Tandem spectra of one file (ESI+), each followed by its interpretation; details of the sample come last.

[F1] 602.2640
86.097/19 [C5H12N+]
129.103/13
136.074/15
167.081/29 [C8H11N2O2+]
168.086/14
169.134/9 [C9H17N2O+]
198.121/10
211.143/10 [C11H19N2O2+]
213.090/10
217.133/100 [C13H17N2O+]
218.135/25
245.131/17
246.130/11
257.103/12
302.146/12 [C11H20N5O5+]
340.130/12
342.182/10
359.161/10
368.121/10
395.213/9
487.202/10 [C24H31N4O5S+]
496.715/10
Assignment: Likely formula C29H39N5O7S ([M+H]+, ion C29H40N5O7S+). A better scan would help confirm this. Confidence 0.91. RT 191 s.
Chance of each structure for C29H39N5O7S [M+H]+: CSCCC(NC(=O)C1CCC(=O)N1)C(=O)N1CCCC1C(=O)NC(Cc1ccccc1)C(=O)N1CCCC1C(=O)O (in silico), p=0.20; none of these, p=0.80

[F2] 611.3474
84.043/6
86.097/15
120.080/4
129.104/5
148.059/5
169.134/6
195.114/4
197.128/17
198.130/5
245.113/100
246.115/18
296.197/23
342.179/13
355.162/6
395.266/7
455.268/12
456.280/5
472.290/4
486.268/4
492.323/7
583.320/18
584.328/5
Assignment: By mass alone: 169.134 C9H17N2O+, 86.097 C5H12N+. No confident formula. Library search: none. RT 192 s.

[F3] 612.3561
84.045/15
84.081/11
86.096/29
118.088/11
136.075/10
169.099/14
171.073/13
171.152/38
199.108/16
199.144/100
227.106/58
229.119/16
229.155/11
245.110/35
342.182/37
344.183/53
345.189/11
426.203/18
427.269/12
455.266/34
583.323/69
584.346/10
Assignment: By mass alone: 86.096 C5H12N+, 84.081 C5H10N+. No confident formula. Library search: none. RT 198 s.

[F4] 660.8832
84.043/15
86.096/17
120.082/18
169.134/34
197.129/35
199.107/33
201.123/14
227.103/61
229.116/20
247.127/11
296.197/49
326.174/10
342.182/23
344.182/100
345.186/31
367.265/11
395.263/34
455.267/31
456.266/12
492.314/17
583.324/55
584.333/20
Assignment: By mass alone: 86.096 C5H12N+. No confident formula. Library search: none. RT 205 s.

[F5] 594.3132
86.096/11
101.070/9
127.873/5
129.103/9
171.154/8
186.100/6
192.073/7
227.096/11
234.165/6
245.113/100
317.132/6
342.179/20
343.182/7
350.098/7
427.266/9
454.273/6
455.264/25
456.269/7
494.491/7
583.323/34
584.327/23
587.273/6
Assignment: By mass alone: 129.103 C6H13N2O+, 101.070 C4H9N2O+, 86.096 C5H12N+. No confident formula. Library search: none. RT 205 s.

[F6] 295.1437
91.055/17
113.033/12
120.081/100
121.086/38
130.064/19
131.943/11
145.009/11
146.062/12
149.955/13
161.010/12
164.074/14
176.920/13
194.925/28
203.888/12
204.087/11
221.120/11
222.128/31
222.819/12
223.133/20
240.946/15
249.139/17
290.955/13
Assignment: Likely formula C18H18N2O2 ([M+H]+, ion C18H19N2O2+). Some main peaks are unassigned, so the spectrum may be mixed. RT 207 s.

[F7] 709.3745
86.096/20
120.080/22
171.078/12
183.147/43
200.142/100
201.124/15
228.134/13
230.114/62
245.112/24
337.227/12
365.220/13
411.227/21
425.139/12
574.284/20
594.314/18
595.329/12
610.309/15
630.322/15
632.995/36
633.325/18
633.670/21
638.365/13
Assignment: By mass alone: 120.080 C8H10N+, 86.096 C5H12N+. No confident formula. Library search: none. RT 209 s.

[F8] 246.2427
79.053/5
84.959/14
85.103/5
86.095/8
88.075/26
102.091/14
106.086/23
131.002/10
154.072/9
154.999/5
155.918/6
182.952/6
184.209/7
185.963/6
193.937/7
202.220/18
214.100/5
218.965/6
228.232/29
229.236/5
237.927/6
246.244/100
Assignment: Composition C14H32NO2+; not identified further. RT 218 s.

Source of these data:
Organism: Lactobacillus gasseri
Instrument: maXis
Study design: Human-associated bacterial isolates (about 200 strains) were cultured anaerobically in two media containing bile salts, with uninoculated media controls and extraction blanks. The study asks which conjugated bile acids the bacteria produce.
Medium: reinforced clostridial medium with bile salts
Material: bacterial culture
Strain: Lactobacillus gasseri EX336960VC15
Extract: methanol
Method: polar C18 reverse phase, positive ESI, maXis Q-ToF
Time: 72 h anaerobic incubation
Title: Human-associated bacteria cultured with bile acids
